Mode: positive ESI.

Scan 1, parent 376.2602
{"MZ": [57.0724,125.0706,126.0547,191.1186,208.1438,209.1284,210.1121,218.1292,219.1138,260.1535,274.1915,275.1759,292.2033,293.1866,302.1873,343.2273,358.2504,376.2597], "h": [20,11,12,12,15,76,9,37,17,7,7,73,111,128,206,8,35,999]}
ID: [M+H]+ of C21H33N3O3; best candidate, uncertain: CC(C)(C)C(=O)Nc1cc(NC(=O)C(C)(C)C)cc(NC(=O)C(C)(C)C)c1. Retention 31 s.
Possible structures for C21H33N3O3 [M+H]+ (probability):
- CC(C)(C)C(=O)Nc1cc(NC(=O)C(C)(C)C)cc(NC(=O)C(C)(C)C)c1, p=0.70
- other, p=0.30
Peak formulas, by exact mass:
- 125.0706 C6H9N2O+
- 126.0547 C6H8NO2+
- 191.1186 C11H15N2O+
- 208.1438 C11H18N3O+
- 209.1284 C11H17N2O2+
- 210.1121 C11H16NO3+
- 218.1292 C12H16N3O+
- 219.1138 C12H15N2O2+
- 275.1759 C16H23N2O2+
- 293.1866 C16H25N2O3+ (loss of C5H9N)
- 358.2504 C21H32N3O2+ (loss of H2O)
- 376.2597 C21H34N3O3+ (precursor)

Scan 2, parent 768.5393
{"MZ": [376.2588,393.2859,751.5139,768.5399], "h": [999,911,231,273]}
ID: [2M+NH4]+ of C21H33N3O3; best candidate, uncertain: CC(C)(C)C(=O)Nc1cc(NC(=O)C(C)(C)C)cc(NC(=O)C(C)(C)C)c1. This ion alone may not settle the call. Retention 42 s.
Peak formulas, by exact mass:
- 376.2588 C21H34N3O3+
- 393.2859 C21H37N4O3+
- 751.5139 C42H67N6O6+ (loss of NH3)
- 768.5399 C42H70N7O6+ (precursor)

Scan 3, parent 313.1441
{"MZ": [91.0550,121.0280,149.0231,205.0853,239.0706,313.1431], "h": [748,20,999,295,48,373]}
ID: Likely Benzyl butyl phthalate, CCCCOC(=O)c1ccccc1C(=O)OCc1ccccc1 or a close isomer (C19H20O4, [M+H]+). Likely class: Benzene and substituted derivatives. Retention 61 s.
Possible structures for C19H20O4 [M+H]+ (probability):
- Benzyl butyl phthalate, CCCCOC(=O)c1ccccc1C(=O)OCc1ccccc1, p=0.45
- other, p=0.55
Peak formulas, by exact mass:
- 91.0550 C7H7+
- 149.0231 C8H5O3+
- 205.0853 C12H13O3+
- 239.0706 C15H11O3+ (loss of C4H10O)
- 313.1431 C19H21O4+ (precursor)

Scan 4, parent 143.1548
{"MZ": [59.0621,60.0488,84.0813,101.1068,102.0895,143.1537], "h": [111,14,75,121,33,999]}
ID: C8H19N2+; most likely C8H18N2 as [M+H]+. No structure assigned. Retention 94 s.
Possible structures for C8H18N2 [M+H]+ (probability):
- N,N'-di(propan-2-yl)ethene-1,2-diamine, CC(C)NC=CNC(C)C, p=0.06
- N,N'-di(propan-2-yl)ethanimidamide, CC(=NC(C)C)NC(C)C, p=0.06
- other, p=0.88
Peak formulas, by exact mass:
- 84.0813 C5H10N+ (loss of C3H9N)
- 101.1068 C5H13N2+ (loss of C3H6)
- 143.1537 C8H19N2+ (precursor)

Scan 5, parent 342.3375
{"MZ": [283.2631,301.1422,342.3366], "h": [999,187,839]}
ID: Tentatively hexadecanoylcholine, CCCCCCCCCCCCCCCC(=O)OCC[N+](C)(C)C or a related isomer (C21H44NO2, [M]+). Likely class: Organonitrogen compounds. Retention 107 s.
Possible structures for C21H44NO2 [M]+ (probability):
- hexadecanoylcholine, CCCCCCCCCCCCCCCC(=O)OCC[N+](C)(C)C, p=0.53
- other, p=0.47
Peak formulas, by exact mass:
- 283.2631 C18H35O2+ (loss of C3H9N)
- 342.3366 C21H44NO2+ (precursor)

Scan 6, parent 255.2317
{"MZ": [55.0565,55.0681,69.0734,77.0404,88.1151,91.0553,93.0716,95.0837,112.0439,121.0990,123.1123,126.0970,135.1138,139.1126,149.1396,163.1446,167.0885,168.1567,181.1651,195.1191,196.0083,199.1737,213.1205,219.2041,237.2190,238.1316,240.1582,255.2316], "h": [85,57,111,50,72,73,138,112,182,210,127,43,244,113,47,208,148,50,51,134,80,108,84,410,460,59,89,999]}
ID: Composition C16H31O2+; not identified further. Retention 119 s.

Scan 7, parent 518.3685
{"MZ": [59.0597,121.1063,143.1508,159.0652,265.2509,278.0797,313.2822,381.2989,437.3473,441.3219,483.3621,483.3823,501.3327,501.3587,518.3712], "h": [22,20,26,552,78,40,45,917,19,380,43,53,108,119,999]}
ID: Tentatively 2,3-diacetyloxypropyl 12-acetyloxyoctadecanoate, CCCCCCC(CCCCCCCCCCC(=O)OCC(COC(C)=O)OC(C)=O)OC(C)=O or a related isomer (C27H48O8, [M+NH4]+). Retention 124 s.
Possible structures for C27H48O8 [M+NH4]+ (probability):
- 2,3-diacetyloxypropyl 12-acetyloxyoctadecanoate, CCCCCCC(CCCCCCCCCCC(=O)OCC(COC(C)=O)OC(C)=O)OC(C)=O, p=0.39
- 1,3-diacetyloxypropan-2-yl 12-acetyloxyoctadecanoate, CCCCCCC(CCCCCCCCCCC(=O)OC(COC(C)=O)COC(C)=O)OC(C)=O, p=0.07
- 2,3-diacetyloxypropyl 10-acetyloxyoctadecanoate, CCCCCCCCC(CCCCCCCCC(=O)OCC(COC(C)=O)OC(C)=O)OC(C)=O, p=0.04
- other, p=0.50
Peak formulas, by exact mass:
- 159.0652 C7H11O4+
- 265.2509 C18H33O+
- 381.2989 C23H41O4+
- 441.3219 C25H45O6+ (loss of C2H7NO2)
- 518.3712 C27H52NO8+ (precursor)

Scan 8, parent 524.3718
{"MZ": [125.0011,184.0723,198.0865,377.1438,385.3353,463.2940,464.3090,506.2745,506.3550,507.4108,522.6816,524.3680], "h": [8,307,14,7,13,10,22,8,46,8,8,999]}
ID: Composition C26H55NO7P+; not identified further. Likely class: Glycerophospholipids. A better scan would help confirm this. Retention 129 s.
Peak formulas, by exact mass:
- 184.0723 C5H15NO4P+
- 524.3680 C26H55NO7P+ (precursor)

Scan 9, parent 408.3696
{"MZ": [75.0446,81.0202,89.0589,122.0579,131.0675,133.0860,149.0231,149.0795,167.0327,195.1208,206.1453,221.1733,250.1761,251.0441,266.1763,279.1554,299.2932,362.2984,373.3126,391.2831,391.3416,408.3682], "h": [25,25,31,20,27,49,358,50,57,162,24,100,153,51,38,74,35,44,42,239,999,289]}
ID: Ion formula probably C22H50NO5+. Retention 182 s.
Possible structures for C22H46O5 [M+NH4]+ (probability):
- 2-[2-[2-(2-tetradecoxyethoxy)ethoxy]ethoxy]ethanol, CCCCCCCCCCCCCCOCCOCCOCCOCCO, p=0.21
- CC(C)CCCC(C)CCCC(C)CCCOCC(O)COCC(O)CO, p=0.14
- 3-(3-hexadecoxy-2-hydroxypropoxy)propane-1,2-diol, CCCCCCCCCCCCCCCCOCC(O)COCC(O)CO, p=0.03
- other, p=0.62
Peak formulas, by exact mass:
- 221.1733 C11H25O4+
- 391.3416 C22H47O5+ (loss of NH3)
- 408.3682 C22H50NO5+ (precursor)

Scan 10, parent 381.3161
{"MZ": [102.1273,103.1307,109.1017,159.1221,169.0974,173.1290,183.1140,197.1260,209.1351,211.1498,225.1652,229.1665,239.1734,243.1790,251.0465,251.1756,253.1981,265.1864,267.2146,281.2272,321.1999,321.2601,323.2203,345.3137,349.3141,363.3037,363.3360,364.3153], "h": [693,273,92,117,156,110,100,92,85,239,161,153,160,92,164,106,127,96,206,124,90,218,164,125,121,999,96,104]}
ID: Precursor loses H2O to 363.3037. Fragments with one fitting formula: 109.1017 C8H13+, 102.1273 C6H16N+. Retention 187 s.

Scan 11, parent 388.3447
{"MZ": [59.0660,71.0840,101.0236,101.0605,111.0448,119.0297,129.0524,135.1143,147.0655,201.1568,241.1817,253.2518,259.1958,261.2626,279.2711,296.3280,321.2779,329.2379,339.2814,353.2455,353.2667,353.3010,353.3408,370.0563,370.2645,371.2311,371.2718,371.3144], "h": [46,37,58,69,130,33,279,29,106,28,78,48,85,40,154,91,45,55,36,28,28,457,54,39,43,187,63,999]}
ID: C22H46NO4+; most likely C22H42O4 as [M+NH4]+. No structure assigned. A better scan would help confirm this. Retention 187 s.
Possible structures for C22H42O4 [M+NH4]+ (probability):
- Dioctyl adipate, CCCCCCCCOC(=O)CCCCC(=O)OCCCCCCCC, p=0.17
- 6-hexadecoxy-6-oxohexanoic acid, CCCCCCCCCCCCCCCCOC(=O)CCCCC(=O)O, p=0.08
- Di(2-ethylhexyl) adipate, CCCCC(CC)COC(=O)CCCCC(=O)OCC(CC)CCCC, p=0.07
- 4-octadecoxy-4-oxobutanoic acid, CCCCCCCCCCCCCCCCCCOC(=O)CCC(=O)O, p=0.05
- other, p=0.63
Peak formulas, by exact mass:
- 101.0236 C4H5O3+
- 101.0605 C5H9O2+
- 111.0448 C6H7O2+
- 147.0655 C6H11O4+
- 253.2518 C17H33O+
- 321.2779 C21H37O2+ (loss of CH9NO2)
- 371.3144 C22H43O4+ (loss of NH3)

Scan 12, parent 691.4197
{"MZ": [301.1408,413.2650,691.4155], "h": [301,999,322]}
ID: Ion formula probably C40H60NaO8+. Retention 201 s.
Peak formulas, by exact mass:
- 301.1408 C16H22NaO4+
- 413.2650 C24H38NaO4+
- 691.4155 C40H60NaO8+ (precursor)

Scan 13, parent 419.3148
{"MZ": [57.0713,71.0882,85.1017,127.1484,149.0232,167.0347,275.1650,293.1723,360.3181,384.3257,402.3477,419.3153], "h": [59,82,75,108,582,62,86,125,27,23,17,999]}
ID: Likely Diisononyl phthalate, CC(C)CCCCCCOC(=O)c1ccccc1C(=O)OCCCCCCC(C)C or a close isomer (C26H42O4, [M+H]+). Likely class: Benzene and substituted derivatives. Retention 271 s.
Possible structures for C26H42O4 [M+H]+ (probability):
- Diisononyl phthalate, CC(C)CCCCCCOC(=O)c1ccccc1C(=O)OCCCCCCC(C)C, p=0.76
- Bis(3,5,5-trimethylhexyl) phthalate, CC(CCOC(=O)c1ccccc1C(=O)OCCC(C)CC(C)(C)C)CC(C)(C)C, p=0.08
- other, p=0.16
Peak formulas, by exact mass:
- 85.1017 C6H13+
- 127.1484 C9H19+
- 149.0232 C8H5O3+
- 167.0347 C8H7O4+
- 275.1650 C17H23O3+
- 419.3153 C26H43O4+ (precursor)

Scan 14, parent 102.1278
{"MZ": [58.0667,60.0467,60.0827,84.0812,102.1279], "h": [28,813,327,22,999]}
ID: Ion formula probably C6H16N+. Retention 277 s.

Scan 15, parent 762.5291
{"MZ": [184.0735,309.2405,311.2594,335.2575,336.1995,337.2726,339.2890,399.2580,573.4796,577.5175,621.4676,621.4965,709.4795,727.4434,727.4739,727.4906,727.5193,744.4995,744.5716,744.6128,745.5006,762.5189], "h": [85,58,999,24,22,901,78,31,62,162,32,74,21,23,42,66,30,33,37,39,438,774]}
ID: Ion formula probably C40H77NO10P+. Retention 282 s.
Peak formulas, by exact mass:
- 184.0735 C5H15NO4P+
- 309.2405 C19H33O3+
- 311.2594 C19H35O3+
- 337.2726 C21H37O3+
- 339.2890 C21H39O3+
- 577.5175 C37H69O4+
- 727.4906 C40H72O9P+ (loss of H2O + NH3)
- 745.5006 C40H74O10P+ (loss of NH3)
- 762.5189 C40H77NO10P+ (precursor)

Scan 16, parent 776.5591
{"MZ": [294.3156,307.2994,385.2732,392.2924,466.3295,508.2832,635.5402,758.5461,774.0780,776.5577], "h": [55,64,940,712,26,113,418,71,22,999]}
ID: A weak lead: PE O-40:7, C45H78NO7P, [M+H]+. Retention 427 s.
Peak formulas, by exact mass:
- 294.3156 C20H40N+
- 307.2994 C21H39O+
- 508.2832 C27H43NO6P+
- 635.5402 C43H71O3+
- 758.5461 C45H77NO6P+ (loss of H2O)
- 776.5577 C45H79NO7P+ (precursor)

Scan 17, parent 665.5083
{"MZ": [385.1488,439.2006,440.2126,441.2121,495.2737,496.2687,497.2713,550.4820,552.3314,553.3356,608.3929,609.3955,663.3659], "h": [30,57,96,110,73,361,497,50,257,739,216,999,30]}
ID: Ion formula probably C41H70NaO5+. This ion alone may not settle the call. Retention 454 s.

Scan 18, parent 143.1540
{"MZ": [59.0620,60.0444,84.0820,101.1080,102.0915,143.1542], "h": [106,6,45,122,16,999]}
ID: C8H19N2+; most likely C8H18N2 as [M+H]+. No structure assigned. Retention 515 s.

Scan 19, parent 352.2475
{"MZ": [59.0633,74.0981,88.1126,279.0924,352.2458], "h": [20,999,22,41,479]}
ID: Composition C20H34NO4+; not identified further. A better scan would help confirm this. Retention 515 s.

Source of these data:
Sample origin: Mus musculus
Sample metadata: material: macrophages; method: QTOF positive mode; treatment: adipocyte conditioned medium, palmitate + oleate; genotype: wild type
Study: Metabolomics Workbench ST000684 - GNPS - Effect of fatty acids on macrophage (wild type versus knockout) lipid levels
